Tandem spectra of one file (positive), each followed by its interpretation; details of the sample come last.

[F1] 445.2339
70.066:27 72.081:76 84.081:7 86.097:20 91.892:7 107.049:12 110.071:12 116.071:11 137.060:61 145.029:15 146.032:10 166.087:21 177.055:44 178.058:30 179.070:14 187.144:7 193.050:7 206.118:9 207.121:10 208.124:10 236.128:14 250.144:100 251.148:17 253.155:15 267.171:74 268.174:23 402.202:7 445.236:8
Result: [M+H]+ of C24H32N2O6; best candidate, uncertain: JBIR-94, COc1cc(CCC(=O)NCCCCNC(=O)CCc2ccc(O)c(OC)c2)ccc1O. tR 2.6 min.
Structure candidates for C24H32N2O6 [M+H]+, most likely first: JBIR-94, COc1cc(CCC(=O)NCCCCNC(=O)CCc2ccc(O)c(OC)c2)ccc1O (0.55); COc1ccc(CCC(=O)NCCCCNC(=O)CCc2ccc(OC)c(O)c2)cc1O (in silico) (0.03); none of these (0.42)
Fragment ions: 445.236: C24H33N2O6+ (precursor); 267.171: C14H23N2O3+; 253.155: C13H21N2O3+; 250.144: C14H20NO3+; 236.128: C13H18NO3+; 206.118: C12H16NO2+; 193.050: C10H9O4+; 187.144: C9H19N2O2+; 179.070: C10H11O3+; 177.055: C10H9O3+; 166.087: C9H12NO2+; 145.029: C9H5O2+; 137.060: C8H9O2+; 116.071: C5H10NO2+; 107.049: C7H7O+; 86.097: C5H12N+; 84.081: C5H10N+; 72.081: C4H10N+; 70.066: C4H8N+

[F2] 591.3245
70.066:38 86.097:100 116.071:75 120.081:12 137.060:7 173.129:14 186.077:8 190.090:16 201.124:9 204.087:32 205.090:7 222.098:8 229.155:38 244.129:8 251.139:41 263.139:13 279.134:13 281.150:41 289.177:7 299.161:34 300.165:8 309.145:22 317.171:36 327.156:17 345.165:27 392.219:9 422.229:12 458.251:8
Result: C26H47N4O11+; most likely C26H46N4O11 as [M+H]+. No structure assigned. tR 2.6 min.
Fragment ions: 458.251: C21H36N3O8+; 327.156: C15H23N2O6+; 317.171: C14H25N2O6+; 309.145: C15H21N2O5+; 299.161: C14H23N2O5+; 281.150: C14H21N2O4+; 279.134: C14H19N2O4+; 263.139: C14H19N2O3+; 251.139: C13H19N2O3+; 244.129: C10H18N3O4+; 229.155: C11H21N2O3+; 222.098: C8H16NO6+; 204.087: C8H14NO5+; 201.124: C9H17N2O3+; 186.077: C8H12NO4+; 173.129: C8H17N2O2+; 137.060: C8H9O2+; 120.081: C8H10N+; 116.071: C5H10NO2+; 86.097: C5H12N+; 70.066: C4H8N+

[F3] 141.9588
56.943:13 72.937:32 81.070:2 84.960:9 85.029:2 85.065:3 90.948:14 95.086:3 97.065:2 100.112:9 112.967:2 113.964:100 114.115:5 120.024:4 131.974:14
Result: Likely inorganic or metal-containing ion. tR 2.6 min.

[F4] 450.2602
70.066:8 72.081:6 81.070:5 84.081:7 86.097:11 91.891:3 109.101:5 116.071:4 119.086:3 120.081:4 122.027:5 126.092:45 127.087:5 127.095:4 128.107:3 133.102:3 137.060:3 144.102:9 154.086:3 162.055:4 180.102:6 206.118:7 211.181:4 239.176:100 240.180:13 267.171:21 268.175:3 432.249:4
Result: Tentative composition C23H36N3O6+. tR 2.6 min.
Fragment ions: 432.249: C23H34N3O5+; 267.171: C14H23N2O3+; 239.176: C13H23N2O2+; 206.118: C12H16NO2+; 180.102: C10H14NO2+; 144.102: C7H14NO2+; 127.087: C6H11N2O+; 126.092: C7H12NO+; 109.101: C8H13+; 86.097: C5H12N+; 84.081: C5H10N+; 81.070: C6H9+; 72.081: C4H10N+; 70.066: C4H8N+

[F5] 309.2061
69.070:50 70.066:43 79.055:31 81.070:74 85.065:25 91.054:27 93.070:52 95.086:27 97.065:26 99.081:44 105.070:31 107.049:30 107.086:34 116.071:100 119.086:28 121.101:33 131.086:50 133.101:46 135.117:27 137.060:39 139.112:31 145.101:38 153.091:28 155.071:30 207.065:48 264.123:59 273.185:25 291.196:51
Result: Neutral losses: H2O to 291.196, 2 H2O to 273.185. By mass alone: 155.071 C8H11O3+, 145.101 C11H13+, 139.112 C9H15O+, 137.060 C8H9O2+, 135.117 C10H15+, 133.101 C10H13+, 131.086 C10H11+, 121.101 C9H13+, 119.086 C9H11+, 116.071 C5H10NO2+, 107.086 C8H11+, 107.049 C7H7O+, 105.070 C8H9+, 99.081 C6H11O+, 97.065 C6H9O+, 95.086 C7H11+, 93.070 C7H9+, 91.054 C7H7+, 85.065 C5H9O+, 81.070 C6H9+, 79.055 C6H7+, 70.066 C4H8N+, 69.070 C5H9+. tR 2.6 min.

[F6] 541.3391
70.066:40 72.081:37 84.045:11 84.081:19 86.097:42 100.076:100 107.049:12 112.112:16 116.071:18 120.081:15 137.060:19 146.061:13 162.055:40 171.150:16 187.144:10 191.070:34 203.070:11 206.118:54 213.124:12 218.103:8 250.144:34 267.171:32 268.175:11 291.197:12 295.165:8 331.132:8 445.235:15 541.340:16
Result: Tentative composition C30H45N4O5+. tR 2.6 min.
Fragment ions: 541.340: C30H45N4O5+ (precursor); 295.165: C15H23N2O4+; 291.197: C18H27O3+; 267.171: C14H23N2O3+; 250.144: C14H20NO3+; 218.103: C9H16NO5+; 213.124: C10H17N2O3+; 206.118: C12H16NO2+; 203.070: C12H11O3+; 191.070: C11H11O3+; 187.144: C9H19N2O2+; 171.150: C9H19N2O+; 162.055: C9H8NO2+; 146.061: C9H8NO+; 137.060: C8H9O2+; 120.081: C8H10N+; 116.071: C5H10NO2+; 112.112: C7H14N+; 107.049: C7H7O+; 100.076: C5H10NO+; 86.097: C5H12N+; 84.081: C5H10N+; 84.045: C4H6NO+; 72.081: C4H10N+; 70.066: C4H8N+

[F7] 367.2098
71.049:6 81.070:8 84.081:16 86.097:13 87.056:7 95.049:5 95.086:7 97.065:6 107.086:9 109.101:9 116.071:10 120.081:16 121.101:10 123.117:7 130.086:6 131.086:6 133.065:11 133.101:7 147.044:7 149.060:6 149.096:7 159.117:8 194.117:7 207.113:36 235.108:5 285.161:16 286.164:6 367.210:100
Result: By mass alone: 159.117 C12H15+, 149.096 C10H13O+, 133.101 C10H13+, 131.086 C10H11+, 130.086 C6H12NO2+, 123.117 C9H15+, 121.101 C9H13+, 120.081 C8H10N+, 116.071 C5H10NO2+, 109.101 C8H13+, 107.086 C8H11+, 97.065 C6H9O+, 95.086 C7H11+, 95.049 C6H7O+, 87.056 C3H7N2O+, 86.097 C5H12N+, 84.081 C5H10N+, 81.070 C6H9+, 71.049 C4H7O+. tR 2.6 min.

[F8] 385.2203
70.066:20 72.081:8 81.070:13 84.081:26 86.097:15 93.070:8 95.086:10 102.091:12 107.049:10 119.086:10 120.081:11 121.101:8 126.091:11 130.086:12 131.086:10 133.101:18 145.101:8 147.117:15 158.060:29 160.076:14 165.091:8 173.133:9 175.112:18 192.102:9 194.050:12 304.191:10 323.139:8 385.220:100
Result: By mass alone: 173.133 C13H17+, 165.091 C10H13O2+, 147.117 C11H15+, 145.101 C11H13+, 133.101 C10H13+, 131.086 C10H11+, 130.086 C6H12NO2+, 126.091 C7H12NO+, 121.101 C9H13+, 120.081 C8H10N+, 119.086 C9H11+, 107.049 C7H7O+, 102.091 C5H12NO+, 95.086 C7H11+, 93.070 C7H9+, 86.097 C5H12N+, 84.081 C5H10N+, 81.070 C6H9+, 72.081 C4H10N+, 70.066 C4H8N+. tR 2.6 min.

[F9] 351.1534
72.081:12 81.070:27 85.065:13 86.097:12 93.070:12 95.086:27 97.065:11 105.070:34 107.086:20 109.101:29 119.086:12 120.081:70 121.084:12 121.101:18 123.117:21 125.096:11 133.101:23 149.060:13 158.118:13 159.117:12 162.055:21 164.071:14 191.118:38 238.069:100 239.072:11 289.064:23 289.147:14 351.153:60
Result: C15H24N2NaO6+; most likely C15H24N2O6 as [M+Na]+. No structure assigned. Another ion of the same compound would help confirm this. tR 2.7 min.
Fragment ions: 351.153: C15H24N2NaO6+ (precursor); 238.069: C9H13NNaO5+; 191.118: C11H15N2O+; 164.071: C9H10NO2+; 162.055: C9H8NO2+; 159.117: C12H15+; 158.118: C8H16NO2+; 149.060: C9H9O2+; 133.101: C10H13+; 125.096: C8H13O+; 123.117: C9H15+; 121.101: C9H13+; 120.081: C8H10N+; 119.086: C9H11+; 109.101: C8H13+; 107.086: C8H11+; 105.070: C8H9+; 97.065: C6H9O+; 95.086: C7H11+; 93.070: C7H9+; 86.097: C5H12N+; 85.065: C5H9O+; 81.070: C6H9+; 72.081: C4H10N+

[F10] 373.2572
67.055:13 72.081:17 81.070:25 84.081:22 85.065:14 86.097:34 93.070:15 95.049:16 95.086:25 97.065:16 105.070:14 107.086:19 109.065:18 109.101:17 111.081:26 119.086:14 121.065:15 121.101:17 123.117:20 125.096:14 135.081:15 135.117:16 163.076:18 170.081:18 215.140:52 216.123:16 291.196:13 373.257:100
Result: By mass alone: 170.081 C8H12NO3+, 135.117 C10H15+, 135.081 C9H11O+, 125.096 C8H13O+, 123.117 C9H15+, 121.101 C9H13+, 121.065 C8H9O+, 119.086 C9H11+, 111.081 C7H11O+, 109.101 C8H13+, 109.065 C7H9O+, 107.086 C8H11+, 105.070 C8H9+, 97.065 C6H9O+, 95.086 C7H11+, 95.049 C6H7O+, 93.070 C7H9+, 86.097 C5H12N+, 85.065 C5H9O+, 84.081 C5H10N+, 81.070 C6H9+, 72.081 C4H10N+, 67.055 C5H7+. tR 2.7 min.

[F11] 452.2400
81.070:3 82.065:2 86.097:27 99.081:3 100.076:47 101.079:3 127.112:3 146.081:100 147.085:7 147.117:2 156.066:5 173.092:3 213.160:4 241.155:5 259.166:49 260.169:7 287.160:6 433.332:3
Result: C22H34N3O7+; most likely C22H33N3O7 as [M+H]+. No structure assigned. tR 2.7 min.
Fragment ions: 287.160: C13H23N2O5+; 259.166: C12H23N2O4+; 241.155: C12H21N2O3+; 213.160: C11H21N2O2+; 156.066: C7H10NO3+; 146.081: C6H12NO3+; 100.076: C5H10NO+; 86.097: C5H12N+

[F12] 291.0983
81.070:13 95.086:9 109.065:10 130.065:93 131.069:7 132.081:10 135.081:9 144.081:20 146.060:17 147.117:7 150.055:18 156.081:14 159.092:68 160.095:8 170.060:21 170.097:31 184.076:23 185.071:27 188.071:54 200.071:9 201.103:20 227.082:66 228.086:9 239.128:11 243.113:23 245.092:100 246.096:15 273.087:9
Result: [M+H]+ of C14H14N2O5; best candidate, uncertain: Malonyltryptophan, O=C(O)CC(=O)NC(Cc1c[nH]c2ccccc12)C(=O)O. Likely class: Carboxylic acids and derivatives. tR 2.7 min.
Structure candidates for C14H14N2O5 [M+H]+, most likely first: Malonyltryptophan, O=C(O)CC(=O)NC(Cc1c[nH]c2ccccc12)C(=O)O (0.64); none of these (0.36)
Fragment ions: 273.087: C14H13N2O4+; 245.092: C13H13N2O3+; 227.082: C13H11N2O2+; 201.103: C12H13N2O+; 200.071: C12H10NO2+; 188.071: C11H10NO2+; 185.071: C11H9N2O+; 184.076: C12H10NO+; 170.097: C12H12N+; 170.060: C11H8NO+; 159.092: C10H11N2+; 156.081: C11H10N+; 150.055: C8H8NO2+; 147.117: C11H15+; 146.060: C9H8NO+; 144.081: C10H10N+; 135.081: C9H11O+; 132.081: C9H10N+; 130.065: C9H8N+; 109.065: C7H9O+; 95.086: C7H11+; 81.070: C6H9+

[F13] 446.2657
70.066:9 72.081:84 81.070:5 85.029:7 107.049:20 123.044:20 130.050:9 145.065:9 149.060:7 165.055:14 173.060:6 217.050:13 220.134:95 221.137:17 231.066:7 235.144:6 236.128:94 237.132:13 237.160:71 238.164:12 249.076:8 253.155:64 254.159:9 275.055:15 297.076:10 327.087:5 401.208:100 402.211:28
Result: Tentative composition C24H36N3O5+. tR 2.7 min.
Fragment ions: 401.208: C22H29N2O5+; 253.155: C13H21N2O3+; 249.076: C13H13O5+; 237.160: C13H21N2O2+; 236.128: C13H18NO3+; 235.144: C13H19N2O2+; 231.066: C13H11O4+; 220.134: C13H18NO2+; 217.050: C12H9O4+; 173.060: C11H9O2+; 165.055: C9H9O3+; 149.060: C9H9O2+; 145.065: C10H9O+; 130.050: C5H8NO3+; 123.044: C7H7O2+; 107.049: C7H7O+; 85.029: C4H5O2+; 81.070: C6H9+; 72.081: C4H10N+; 70.066: C4H8N+

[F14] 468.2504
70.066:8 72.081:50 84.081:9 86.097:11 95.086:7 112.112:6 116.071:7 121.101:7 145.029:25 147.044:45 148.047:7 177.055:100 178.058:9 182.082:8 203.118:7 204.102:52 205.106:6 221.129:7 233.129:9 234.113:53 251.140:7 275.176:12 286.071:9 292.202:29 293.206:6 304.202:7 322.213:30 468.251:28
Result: C26H34N3O5+; most likely C26H33N3O5 as [M+H]+. No structure assigned. tR 2.7 min.
Structure candidates for C26H33N3O5 [M+H]+, most likely first: COc1cc(C=CC(=O)N(CCCCN)CCCNC(=O)C=Cc2ccc(O)cc2)ccc1O (0.06); COc1cc(C=CC(=O)NCCCN(CCCCN)C(=O)C=Cc2ccc(O)cc2)ccc1O (0.05); COc1cc(C=CC(=O)N(CCCN)CCCCNC(=O)C=Cc2ccc(O)cc2)ccc1O (0.04); COc1cc(C=CC(=O)NCCCNCCCCNC(=O)C=Cc2ccc(O)cc2)ccc1O (0.04); none of these (0.81)
Fragment ions: 468.251: C26H34N3O5+ (precursor); 322.213: C17H28N3O3+; 304.202: C17H26N3O2+; 292.202: C16H26N3O2+; 286.071: C15H12NO5+; 275.176: C16H23N2O2+; 251.140: C13H19N2O3+; 234.113: C13H16NO3+; 233.129: C13H17N2O2+; 221.129: C12H17N2O2+; 204.102: C12H14NO2+; 203.118: C12H15N2O+; 182.082: C9H12NO3+; 177.055: C10H9O3+; 147.044: C9H7O2+; 145.029: C9H5O2+; 121.101: C9H13+; 116.071: C5H10NO2+; 112.112: C7H14N+; 95.086: C7H11+; 86.097: C5H12N+; 84.081: C5H10N+; 72.081: C4H10N+; 70.066: C4H8N+

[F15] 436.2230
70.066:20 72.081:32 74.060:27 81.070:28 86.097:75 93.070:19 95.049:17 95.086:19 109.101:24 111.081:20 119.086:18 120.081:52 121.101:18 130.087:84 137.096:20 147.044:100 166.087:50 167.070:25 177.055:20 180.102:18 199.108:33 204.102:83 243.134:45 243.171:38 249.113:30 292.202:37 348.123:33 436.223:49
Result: Tentative composition C25H30N3O4+. A better scan would help confirm this. tR 2.7 min.
Fragment ions: 436.223: C25H30N3O4+ (precursor); 348.123: C21H18NO4+; 249.113: C14H17O4+; 243.171: C12H23N2O3+; 243.134: C11H19N2O4+; 204.102: C12H14NO2+; 199.108: C9H15N2O3+; 180.102: C10H14NO2+; 177.055: C10H9O3+; 167.070: C9H11O3+; 166.087: C9H12NO2+; 147.044: C9H7O2+; 137.096: C9H13O+; 130.087: C6H12NO2+; 121.101: C9H13+; 120.081: C8H10N+; 119.086: C9H11+; 111.081: C7H11O+; 109.101: C8H13+; 95.086: C7H11+; 95.049: C6H7O+; 93.070: C7H9+; 86.097: C5H12N+; 81.070: C6H9+; 74.060: C3H8NO+; 72.081: C4H10N+; 70.066: C4H8N+

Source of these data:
Species: Mus musculus
MS platform: Q Exactive
Study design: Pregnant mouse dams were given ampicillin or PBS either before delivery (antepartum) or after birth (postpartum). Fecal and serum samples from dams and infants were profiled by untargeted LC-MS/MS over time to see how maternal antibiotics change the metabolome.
This injection: material: feces; method: C18 positive mode DDA Q Exactive
Study: Maternal Infant Mouse Antibiotics
Tags: antibiotics, milk
